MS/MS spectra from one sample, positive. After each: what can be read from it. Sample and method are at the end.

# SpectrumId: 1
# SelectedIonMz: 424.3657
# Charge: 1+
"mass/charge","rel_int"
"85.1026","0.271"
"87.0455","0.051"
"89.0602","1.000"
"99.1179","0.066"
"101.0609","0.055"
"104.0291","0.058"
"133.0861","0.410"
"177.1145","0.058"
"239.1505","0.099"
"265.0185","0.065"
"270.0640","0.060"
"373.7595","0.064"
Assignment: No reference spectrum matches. Formula: undetermined. Fragments with one fitting formula: 133.0861 C6H13O3+, 89.0602 C4H9O2+. RT = 428 s

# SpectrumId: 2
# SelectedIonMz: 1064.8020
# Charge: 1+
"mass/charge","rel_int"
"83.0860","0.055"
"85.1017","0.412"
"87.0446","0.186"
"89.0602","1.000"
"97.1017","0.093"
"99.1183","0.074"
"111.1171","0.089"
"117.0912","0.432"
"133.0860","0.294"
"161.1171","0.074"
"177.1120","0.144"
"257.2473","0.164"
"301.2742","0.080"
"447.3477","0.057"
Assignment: Ion formula probably C54H114NO18+. Confidence 0.54. RT = 365 s.
Peaks:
  m/z 83.0860 C6H11+
  m/z 85.1017 C6H13+
  m/z 87.0446 C4H7O2+
  m/z 89.0602 C4H9O2+
  m/z 97.1017 C7H13+
  m/z 111.1171 C8H15+
  m/z 117.0912 C6H13O2+
  m/z 133.0860 C6H13O3+
  m/z 161.1171 C8H17O3+
  m/z 177.1120 C8H17O4+
  m/z 257.2473 C16H33O2+
  m/z 301.2742 C18H37O3+
  m/z 447.3477 C28H47O4+

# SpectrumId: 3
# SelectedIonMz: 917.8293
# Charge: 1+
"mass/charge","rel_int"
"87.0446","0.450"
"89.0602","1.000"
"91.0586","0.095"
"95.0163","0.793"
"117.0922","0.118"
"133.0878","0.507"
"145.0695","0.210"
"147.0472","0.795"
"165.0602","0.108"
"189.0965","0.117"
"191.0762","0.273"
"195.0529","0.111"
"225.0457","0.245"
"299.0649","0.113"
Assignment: Ion formula probably C57H109N2O6+. This ion alone may not settle the call. RT = 463 s

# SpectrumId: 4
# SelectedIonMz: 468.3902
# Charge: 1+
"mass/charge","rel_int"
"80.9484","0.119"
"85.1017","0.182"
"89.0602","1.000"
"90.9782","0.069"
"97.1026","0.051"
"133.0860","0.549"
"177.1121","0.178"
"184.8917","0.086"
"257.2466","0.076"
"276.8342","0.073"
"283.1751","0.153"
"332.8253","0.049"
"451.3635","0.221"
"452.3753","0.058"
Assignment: C24H54NO7+; most likely C24H50O7 as [M+NH4]+. No structure assigned. Likely class: Organooxygen compounds. Confidence 0.80. RT = 467 s.
Peaks:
  m/z 85.1017 C6H13+
  m/z 283.1751 C12H27O7+
  m/z 451.3635 C24H51O7+ (NH3 lost)
Structure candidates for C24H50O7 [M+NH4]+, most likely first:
  Hexaethylene glycol monododecyl ether, CCCCCCCCCCCCOCCOCCOCCOCCOCCOCCO, p=0.38
  CCCCCCCCCCC(C)OCCOCCOCCOCCOCCOCCO (in silico), p=0.05
  none of these, p=0.57

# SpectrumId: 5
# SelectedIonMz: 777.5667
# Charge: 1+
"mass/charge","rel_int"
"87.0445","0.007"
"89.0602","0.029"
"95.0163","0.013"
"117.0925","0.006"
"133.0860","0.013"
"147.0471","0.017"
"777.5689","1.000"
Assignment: C40H82NaO12+; most likely C40H82O12 as [M+Na]+. No structure assigned. This ion alone may not settle the call. Confidence 0.77. RT = 359 s.
Peaks:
  m/z 87.0445 C4H7O2+
  m/z 89.0602 C4H9O2+
  m/z 133.0860 C6H13O3+
  m/z 777.5689 C40H82NaO12+ precursor

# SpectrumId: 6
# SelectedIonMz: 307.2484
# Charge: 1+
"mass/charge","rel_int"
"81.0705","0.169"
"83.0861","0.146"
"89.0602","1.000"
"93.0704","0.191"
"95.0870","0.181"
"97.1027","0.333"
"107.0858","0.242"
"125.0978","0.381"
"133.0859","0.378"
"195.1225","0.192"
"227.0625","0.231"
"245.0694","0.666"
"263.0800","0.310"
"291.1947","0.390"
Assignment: C16H35O5+; most likely C16H34O5 as [M+H]+. No structure assigned. RT = 289 s

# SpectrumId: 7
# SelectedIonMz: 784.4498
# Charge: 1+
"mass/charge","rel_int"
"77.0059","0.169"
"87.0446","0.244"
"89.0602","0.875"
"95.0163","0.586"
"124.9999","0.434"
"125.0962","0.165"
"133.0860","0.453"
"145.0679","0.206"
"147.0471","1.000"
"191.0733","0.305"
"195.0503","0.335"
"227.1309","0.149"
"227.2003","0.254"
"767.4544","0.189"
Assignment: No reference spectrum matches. Formula: undetermined. Fragments with one fitting formula: 133.0860 C6H13O3+, 125.0962 C8H13O+, 89.0602 C4H9O2+, 87.0446 C4H7O2+. RT = 299 s

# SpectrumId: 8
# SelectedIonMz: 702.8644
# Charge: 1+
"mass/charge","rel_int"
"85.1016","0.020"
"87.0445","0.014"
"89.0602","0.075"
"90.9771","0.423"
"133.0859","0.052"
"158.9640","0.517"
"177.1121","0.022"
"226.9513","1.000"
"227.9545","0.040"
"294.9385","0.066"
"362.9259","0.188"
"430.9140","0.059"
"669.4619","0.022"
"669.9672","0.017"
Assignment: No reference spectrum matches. Formula: undetermined. Fragments with one fitting formula: 133.0859 C6H13O3+, 89.0602 C4H9O2+. RT = 466 s

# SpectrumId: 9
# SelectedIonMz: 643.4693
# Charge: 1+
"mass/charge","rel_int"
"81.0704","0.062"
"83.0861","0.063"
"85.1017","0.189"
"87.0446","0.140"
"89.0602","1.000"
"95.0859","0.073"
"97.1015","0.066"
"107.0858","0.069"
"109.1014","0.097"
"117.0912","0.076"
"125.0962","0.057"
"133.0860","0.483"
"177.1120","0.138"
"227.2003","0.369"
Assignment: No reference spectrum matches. Formula: undetermined. Fragments with one fitting formula: 133.0860 C6H13O3+, 125.0962 C8H13O+, 117.0912 C6H13O2+, 109.1014 C8H13+, 107.0858 C8H11+, 97.1015 C7H13+, 95.0859 C7H11+, 89.0602 C4H9O2+, 87.0446 C4H7O2+, 85.1017 C6H13+, 83.0861 C6H11+, 81.0704 C6H9+. RT = 317 s

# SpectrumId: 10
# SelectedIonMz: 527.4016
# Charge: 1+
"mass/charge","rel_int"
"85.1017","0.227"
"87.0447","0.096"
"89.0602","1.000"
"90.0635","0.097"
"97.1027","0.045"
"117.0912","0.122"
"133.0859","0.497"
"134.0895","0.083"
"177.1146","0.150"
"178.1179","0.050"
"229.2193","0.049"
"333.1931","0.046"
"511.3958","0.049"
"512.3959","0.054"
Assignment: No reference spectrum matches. Formula: undetermined. Fragments with one fitting formula: 133.0859 C6H13O3+, 117.0912 C6H13O2+, 89.0602 C4H9O2+, 87.0447 C4H7O2+, 85.1017 C6H13+. RT = 355 s

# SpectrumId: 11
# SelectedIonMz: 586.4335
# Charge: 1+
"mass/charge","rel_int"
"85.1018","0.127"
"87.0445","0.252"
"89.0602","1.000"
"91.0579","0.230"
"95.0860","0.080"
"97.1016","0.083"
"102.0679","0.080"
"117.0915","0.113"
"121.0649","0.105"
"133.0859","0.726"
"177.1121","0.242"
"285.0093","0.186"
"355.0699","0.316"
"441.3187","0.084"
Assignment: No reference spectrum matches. Formula: undetermined. Fragments with one fitting formula: 133.0859 C6H13O3+, 121.0649 C8H9O+, 117.0915 C6H13O2+, 97.1016 C7H13+, 95.0860 C7H11+, 89.0602 C4H9O2+, 87.0445 C4H7O2+, 85.1018 C6H13+. RT = 343 s

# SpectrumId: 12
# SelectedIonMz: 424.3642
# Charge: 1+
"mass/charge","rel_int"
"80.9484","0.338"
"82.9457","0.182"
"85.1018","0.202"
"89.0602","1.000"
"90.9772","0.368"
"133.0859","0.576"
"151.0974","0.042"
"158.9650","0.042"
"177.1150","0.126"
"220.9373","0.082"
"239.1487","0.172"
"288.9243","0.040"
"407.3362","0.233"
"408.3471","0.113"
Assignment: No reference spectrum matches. Formula: undetermined. Fragments with one fitting formula: 133.0859 C6H13O3+, 89.0602 C4H9O2+, 85.1018 C6H13+. RT = 467 s

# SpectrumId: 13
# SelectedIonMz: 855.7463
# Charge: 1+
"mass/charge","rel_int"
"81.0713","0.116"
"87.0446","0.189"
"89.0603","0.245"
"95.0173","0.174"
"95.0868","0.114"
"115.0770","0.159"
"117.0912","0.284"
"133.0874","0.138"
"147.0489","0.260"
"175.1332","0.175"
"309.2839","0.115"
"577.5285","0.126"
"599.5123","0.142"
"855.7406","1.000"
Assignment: Ion formula probably C55H99O6+. This ion alone may not settle the call. RT = 444 s

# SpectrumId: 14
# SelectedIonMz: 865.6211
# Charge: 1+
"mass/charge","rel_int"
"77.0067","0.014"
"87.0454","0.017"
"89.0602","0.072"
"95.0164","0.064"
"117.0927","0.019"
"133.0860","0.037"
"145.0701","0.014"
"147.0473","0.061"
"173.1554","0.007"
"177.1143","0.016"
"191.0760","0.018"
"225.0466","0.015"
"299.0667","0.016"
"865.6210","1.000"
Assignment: Ion formula probably C44H90NaO14+. This ion alone may not settle the call. RT = 358 s

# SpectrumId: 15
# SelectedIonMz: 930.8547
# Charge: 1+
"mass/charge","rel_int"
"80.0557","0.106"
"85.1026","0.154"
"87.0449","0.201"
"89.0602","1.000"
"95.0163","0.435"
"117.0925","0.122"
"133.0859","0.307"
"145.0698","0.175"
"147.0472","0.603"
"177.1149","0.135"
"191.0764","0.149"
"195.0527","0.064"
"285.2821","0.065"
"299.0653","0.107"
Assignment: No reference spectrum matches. Formula: undetermined. Fragments with one fitting formula: 133.0859 C6H13O3+, 89.0602 C4H9O2+. RT = 410 s

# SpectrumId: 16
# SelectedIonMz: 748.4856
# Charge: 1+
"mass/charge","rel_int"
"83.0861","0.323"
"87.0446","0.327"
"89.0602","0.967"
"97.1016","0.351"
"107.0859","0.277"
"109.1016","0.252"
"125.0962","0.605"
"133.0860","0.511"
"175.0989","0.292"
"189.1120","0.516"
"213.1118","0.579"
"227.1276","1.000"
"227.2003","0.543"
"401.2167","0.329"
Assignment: Ion formula probably C38H70NO13+. Confidence 0.78. RT = 300 s.
Peaks:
  m/z 83.0861 C6H11+
  m/z 87.0446 C4H7O2+
  m/z 89.0602 C4H9O2+
  m/z 97.1016 C7H13+
  m/z 107.0859 C8H11+
  m/z 109.1016 C8H13+
  m/z 125.0962 C8H13O+
  m/z 133.0860 C6H13O3+
  m/z 175.0989 C11H13NO+•
  m/z 189.1120 C9H17O4+
  m/z 213.1118 C11H17O4+
  m/z 227.1276 C12H19O4+
  m/z 227.2003 C14H27O2+
  m/z 401.2167 C20H33O8+

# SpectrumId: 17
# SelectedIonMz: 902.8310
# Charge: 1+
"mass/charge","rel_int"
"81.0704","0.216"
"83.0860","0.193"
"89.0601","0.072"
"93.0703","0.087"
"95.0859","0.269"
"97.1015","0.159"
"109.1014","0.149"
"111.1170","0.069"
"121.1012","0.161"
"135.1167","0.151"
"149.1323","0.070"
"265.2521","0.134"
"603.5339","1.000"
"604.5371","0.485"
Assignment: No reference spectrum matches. Formula: undetermined. Fragments with one fitting formula: 149.1323 C11H17+, 135.1167 C10H15+, 121.1012 C9H13+, 111.1170 C8H15+, 109.1014 C8H13+, 97.1015 C7H13+, 95.0859 C7H11+, 93.0703 C7H9+, 89.0601 C4H9O2+, 83.0860 C6H11+, 81.0704 C6H9+. RT = 387 s

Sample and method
Listed for the study as a whole: Homo sapiens, environmental samples
Mass spectrometer: Orbitrap (Q-Exactive)
Preparation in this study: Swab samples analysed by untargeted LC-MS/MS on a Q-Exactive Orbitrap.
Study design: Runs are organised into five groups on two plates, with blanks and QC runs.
Sample metadata: material: swab
